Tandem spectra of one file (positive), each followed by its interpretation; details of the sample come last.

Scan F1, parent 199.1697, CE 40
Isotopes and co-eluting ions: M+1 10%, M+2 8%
55.0546(142) "C4H7+"
57.0702(103) "C4H9+"
69.0701(1000) "C5H9+"
74.0965(128)
75.9355(139)
111.0445(112)
111.1171(600) "C8H15+ (C4H8O2 lost)"
116.9622(340)
134.9727(197)
158.1548(162)
-> Ion formula probably C12H23O2+. This spectrum alone may not be enough to confirm it. Confidence 0.84. Elutes at 41 s.

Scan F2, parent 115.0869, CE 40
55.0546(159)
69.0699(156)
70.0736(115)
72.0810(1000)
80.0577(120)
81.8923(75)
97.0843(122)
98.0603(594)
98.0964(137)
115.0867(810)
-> Neutral losses: NH3 to 98.0603, HNCO to 72.0810. Formula candidates: C5H11N2O+ (60% of fragment height). The first would be C5H10N2O as [M+H]+. Under C5H11N2O+: fragments: 98.0603 C5H8NO+, 72.0810 C4H10N+, 55.0546 C4H7+. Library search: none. The spectrum may be mixed. Elutes at 41 s.

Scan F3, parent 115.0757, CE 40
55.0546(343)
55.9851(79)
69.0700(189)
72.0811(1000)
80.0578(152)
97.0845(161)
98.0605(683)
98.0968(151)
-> Likely formula C6H10O2 ([M+H]+, ion C6H11O2+). The spectrum may be mixed. Elutes at 41 s.

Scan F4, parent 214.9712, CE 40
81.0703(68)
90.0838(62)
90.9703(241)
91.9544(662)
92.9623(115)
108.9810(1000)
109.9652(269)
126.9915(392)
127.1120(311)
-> Reads as inorganic or metal-containing ion. Confidence 0.80. Elutes at 41 s.

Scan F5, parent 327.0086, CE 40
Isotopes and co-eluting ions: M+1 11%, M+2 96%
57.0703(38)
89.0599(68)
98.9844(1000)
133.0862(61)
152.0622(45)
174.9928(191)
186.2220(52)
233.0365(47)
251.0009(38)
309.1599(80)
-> Ion formula probably C9H19Cl3O4P+. Confidence 0.88. Elutes at 41 s.
Candidates for C9H18Cl3O4P [M+H]+, with the chance of each: Tris(1-chloro-2-propyl)phosphate, CC(CCl)OP(=O)(OC(C)CCl)OC(C)CCl, p=0.30 | Tris(2-chloropropyl) phosphate, CC(Cl)COP(=O)(OCC(C)Cl)OCC(C)Cl, p=0.04 | other, p=0.66

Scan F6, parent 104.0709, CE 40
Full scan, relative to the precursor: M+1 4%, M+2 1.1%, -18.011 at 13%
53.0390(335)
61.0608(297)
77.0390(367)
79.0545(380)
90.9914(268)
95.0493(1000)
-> Ion formula probably C4H10NO2+. Much of the strong signal is not assigned to this ion. Elutes at 42 s.

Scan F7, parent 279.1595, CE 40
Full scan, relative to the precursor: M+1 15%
57.0703(139) "C4H9+"
81.0709(60) "C6H9+"
95.0858(49) "C7H11+"
113.0601(108) "C6H9O2+"
149.0237(1000) "C8H5O3+"
150.0272(861)
197.7631(58)
235.8837(62)
239.1393(329)
245.7633(66)
-> Likely formula C16H22O4 ([M+H]+, ion C16H23O4+). Class: Benzene and substituted derivatives. Confidence 0.97. Elutes at 42 s.
Candidates for C16H22O4 [M+H]+, with the chance of each: Dibutyl phthalate, CCCCOC(=O)c1ccccc1C(=O)OCCCC, p=0.30 | Diisobutyl phthalate, CC(C)COC(=O)c1ccccc1C(=O)OCC(C)C, p=0.09 | other, p=0.61

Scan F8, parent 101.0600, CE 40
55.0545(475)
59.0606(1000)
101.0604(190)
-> Likely formula C5H8O2 ([M+H]+, ion C5H9O2+). The spectrum may be mixed. Elutes at 42 s.

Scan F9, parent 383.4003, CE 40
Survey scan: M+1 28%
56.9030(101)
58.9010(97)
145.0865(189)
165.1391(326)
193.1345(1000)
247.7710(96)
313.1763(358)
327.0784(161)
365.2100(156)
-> Low-mass fragments fit 165.1391 C10H17N2+, 145.0865 C7H13O3+. No formula scored well. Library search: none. Elutes at 42 s.

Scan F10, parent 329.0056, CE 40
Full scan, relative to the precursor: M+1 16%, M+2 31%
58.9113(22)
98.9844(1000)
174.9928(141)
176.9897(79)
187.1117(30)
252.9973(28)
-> Ion formula probably C9H19Cl3O4P+. Class: Organic phosphoric acids and derivatives. The selected precursor is its M+2 isotope peak. Confidence 0.86. Elutes at 43 s.

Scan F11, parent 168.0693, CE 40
58.0653(30)
89.0599(1000) "C4H9O2+ (CH5NOS lost)"
98.0600(29)
107.0708(38)
123.0115(116) "C3H7O3S+ (C2H7N lost)"
133.0863(107)
150.0539(22)
151.0969(500)
168.0692(476) "precursor"
-> Ion formula probably C5H14NO3S+. This spectrum alone may not be enough to confirm it. Confidence 0.78. The spectrum may be mixed. Elutes at 43 s.

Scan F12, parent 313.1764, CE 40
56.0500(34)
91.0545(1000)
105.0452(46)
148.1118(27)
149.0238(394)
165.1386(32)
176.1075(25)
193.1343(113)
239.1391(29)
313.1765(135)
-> Formula candidates: C15H25N2O5+ (87% of fragment height). The first would be C15H24N2O5 as [M+H]+. Under C15H25N2O5+: assigned ions: 193.1343 C11H17N2O+, 149.0238 C8H5O3+, 105.0452 C6H5N2+, 91.0545 C7H7+. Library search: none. The spectrum may be mixed. Elutes at 43 s.

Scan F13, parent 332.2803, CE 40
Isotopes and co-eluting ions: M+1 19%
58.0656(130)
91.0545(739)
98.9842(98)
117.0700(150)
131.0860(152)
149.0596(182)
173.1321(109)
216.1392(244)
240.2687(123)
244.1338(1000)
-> Low-mass fragments fit 131.0860 C10H11+, 117.0700 C9H9+, 91.0545 C7H7+, 58.0656 C3H8N+. Possible markers: 91.0545 (benzyl or tropylium). No formula scored well. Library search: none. Elutes at 43 s.

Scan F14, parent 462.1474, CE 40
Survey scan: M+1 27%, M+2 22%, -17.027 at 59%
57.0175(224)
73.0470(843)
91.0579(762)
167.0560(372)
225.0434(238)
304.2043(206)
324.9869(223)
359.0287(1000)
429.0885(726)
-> Reads as siloxane background ion. Confidence 0.95. Elutes at 43 s.

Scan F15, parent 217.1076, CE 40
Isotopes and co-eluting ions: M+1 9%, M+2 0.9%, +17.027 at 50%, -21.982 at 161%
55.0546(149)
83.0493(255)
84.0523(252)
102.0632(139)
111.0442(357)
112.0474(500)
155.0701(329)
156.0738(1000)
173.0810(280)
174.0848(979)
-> The ion is C10H17O5+. This ion alone may not settle the call. Much of the strong signal is not assigned to this ion. Elutes at 44 s.

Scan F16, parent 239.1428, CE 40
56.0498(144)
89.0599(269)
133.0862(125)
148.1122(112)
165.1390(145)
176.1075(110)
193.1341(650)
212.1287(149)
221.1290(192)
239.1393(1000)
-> Low-mass fragments fit 133.0862 C6H13O3+, 89.0599 C4H9O2+. Possible markers: 133.0862 (polyethylene glycol unit), 89.0599 (polyethylene glycol unit). No formula scored well. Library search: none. The spectrum may be mixed. Elutes at 44 s.

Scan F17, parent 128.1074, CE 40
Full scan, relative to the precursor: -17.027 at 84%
60.0449(252) "C2H6NO+ (C5H8 lost)"
69.0702(269) "C5H9+ (C2H5NO lost)"
128.1075(1000) "precursor"
-> Likely formula C7H13NO ([M+H]+, ion C7H14NO+). This scan alone may not settle the call. Confidence 0.71. Elutes at 44 s.

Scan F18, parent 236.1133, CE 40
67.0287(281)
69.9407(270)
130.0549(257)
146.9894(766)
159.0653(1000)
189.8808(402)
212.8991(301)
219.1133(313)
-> [M+NH4]+ of C9H14O6; best candidate, uncertain: triacetin, CC(=O)OCC(COC(C)=O)OC(C)=O. Elutes at 44 s.

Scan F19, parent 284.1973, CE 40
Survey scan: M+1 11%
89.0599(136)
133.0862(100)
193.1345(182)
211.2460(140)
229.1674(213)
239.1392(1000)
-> Neutral losses: C2H7N to 239.1392, C3H9NO2 to 193.1345. Formula candidates: C14H26N3O3+ (87% of fragment height). The first would be C14H25N3O3 as [M+H]+. Under C14H26N3O3+: fragment formulas: 239.1392 C12H19N2O3+, 193.1345 C11H17N2O+. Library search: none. Elutes at 45 s.

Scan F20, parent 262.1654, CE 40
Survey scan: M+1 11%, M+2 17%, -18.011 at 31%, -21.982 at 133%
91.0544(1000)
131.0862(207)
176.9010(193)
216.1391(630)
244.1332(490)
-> No formula scored well. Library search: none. Elutes at 45 s.

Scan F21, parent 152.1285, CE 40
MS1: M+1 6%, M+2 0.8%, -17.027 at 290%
59.0495(590) "C3H7O+ (C3H11NO2 lost)"
73.0650(1000) "C4H9O+ (C2H9NO2 lost)"
89.0600(391) "C4H9O2+ (C2H9NO lost)"
90.0632(132)
117.0913(96) "C6H13O2+ (H2O + NH3 lost)"
135.1018(268) "C6H15O3+ (NH3 lost)"
-> [M+NH4]+ of C6H14O3; a weak lead is 2-(2-Ethoxyethoxy)ethanol, CCOCCOCCO or something close to it. Class: Organooxygen compounds. Confidence 0.52. Elutes at 45 s.
Candidates for C6H14O3 [M+NH4]+, with the chance of each: 2-(2-Ethoxyethoxy)ethanol, CCOCCOCCO, p=0.48 | other, p=0.52

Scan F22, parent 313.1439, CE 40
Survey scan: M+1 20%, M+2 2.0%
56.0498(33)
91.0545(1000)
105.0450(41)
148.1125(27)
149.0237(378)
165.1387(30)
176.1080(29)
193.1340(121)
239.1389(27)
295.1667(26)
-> Low-mass fragments fit 91.0545 C7H7+. Possible markers: 91.0545 (benzyl or tropylium). No formula scored well. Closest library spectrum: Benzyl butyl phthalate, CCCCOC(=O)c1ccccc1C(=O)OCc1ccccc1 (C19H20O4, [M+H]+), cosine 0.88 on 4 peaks; too weak to name it. Elutes at 45 s.

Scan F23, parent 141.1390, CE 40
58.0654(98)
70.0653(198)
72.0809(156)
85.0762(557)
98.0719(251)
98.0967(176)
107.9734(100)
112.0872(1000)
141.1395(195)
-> Likely formula C8H16N2 ([M+H]+, ion C8H17N2+). The spectrum may be mixed. Elutes at 45 s.

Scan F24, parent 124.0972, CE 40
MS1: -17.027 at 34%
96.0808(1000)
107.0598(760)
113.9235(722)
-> Ion formula probably C4H14NO3+. This ion alone may not settle the call. Elutes at 46 s.

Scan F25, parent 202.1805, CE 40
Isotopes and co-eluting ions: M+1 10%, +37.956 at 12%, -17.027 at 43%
57.0702(41) "C4H9+"
62.0603(177) "C2H8NO+"
85.0652(65) "C5H9O+"
102.0915(527) "C5H12NO+"
167.1062(45)
184.0969(68)
202.1805(1000) "precursor"
-> [M+H]+ of C11H23NO2; a weak lead is 4-Hydroxy-1-(2-hydroxyethyl)-2,2,6,6-tetramethylpiperidine, CC1(C)CC(O)CC(C)(C)N1CCO or something close to it. Class: Piperidines. Confidence 0.52. Elutes at 46 s.
Candidates for C11H23NO2 [M+H]+, with the chance of each: 4-Hydroxy-1-(2-hydroxyethyl)-2,2,6,6-tetramethylpiperidine, CC1(C)CC(O)CC(C)(C)N1CCO, p=0.39 | 1-(2-hydroxyethyl)-2,2,5,6-tetramethylpiperidin-4-ol, CC1C(O)CC(C)(C)N(CCO)C1C, p=0.04 | 1-(2-hydroxyethyl)-2,2,5,5-tetramethylpiperidin-4-ol, CC1(C)CN(CCO)C(C)(C)CC1O, p=0.04 | other, p=0.53

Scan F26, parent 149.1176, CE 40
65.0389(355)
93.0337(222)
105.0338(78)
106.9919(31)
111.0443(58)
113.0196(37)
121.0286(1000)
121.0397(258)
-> Ion formula probably C7H17O3+. The spectrum may be mixed. Elutes at 46 s.

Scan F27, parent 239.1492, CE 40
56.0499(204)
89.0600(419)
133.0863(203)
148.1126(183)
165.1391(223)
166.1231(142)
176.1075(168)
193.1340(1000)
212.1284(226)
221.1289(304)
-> Low-mass fragments fit 166.1231 C10H16NO+, 165.1391 C10H17N2+, 133.0863 C6H13O3+, 89.0600 C4H9O2+, 56.0499 C3H6N+. Possible markers: 133.0863 (polyethylene glycol unit), 89.0600 (polyethylene glycol unit). No formula scored well. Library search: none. The spectrum may be mixed. Elutes at 47 s.

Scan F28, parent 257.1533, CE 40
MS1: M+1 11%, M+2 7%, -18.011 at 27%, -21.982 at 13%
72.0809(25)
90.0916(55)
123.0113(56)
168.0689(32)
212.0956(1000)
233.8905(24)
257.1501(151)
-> Neutral losses: C2H7N to 212.0956. Low-mass fragments fit 90.0916 C4H12NO+. No formula scored well. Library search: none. Elutes at 47 s.

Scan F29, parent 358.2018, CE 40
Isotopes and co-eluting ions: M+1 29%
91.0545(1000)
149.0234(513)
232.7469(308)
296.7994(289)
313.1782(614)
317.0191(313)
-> Ion formula probably C21H28NO4+. Elutes at 48 s.

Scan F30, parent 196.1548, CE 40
59.0497(49) "C3H7O+"
71.0733(131)
72.0810(1000)
73.0287(48) "C3H5O2+"
89.0600(367) "C4H9O2+"
90.0633(318)
100.0759(173)
125.0072(371)
134.0895(154)
150.0924(95)
-> Ion formula probably C8H22NO4+. This spectrum alone may not be enough to confirm it. Confidence 0.81. The spectrum may be mixed. Elutes at 49 s.

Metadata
Acquired on: Thermo Q Exactive HF-X Orbitrap
Method: positive ion data-dependent MS/MS
Run type: pooled QC
Sample: chromatography: HILIC; SeQuant ZIC- pHILIC (150 x 2.1mm,5um); material: Blood (serum)
Data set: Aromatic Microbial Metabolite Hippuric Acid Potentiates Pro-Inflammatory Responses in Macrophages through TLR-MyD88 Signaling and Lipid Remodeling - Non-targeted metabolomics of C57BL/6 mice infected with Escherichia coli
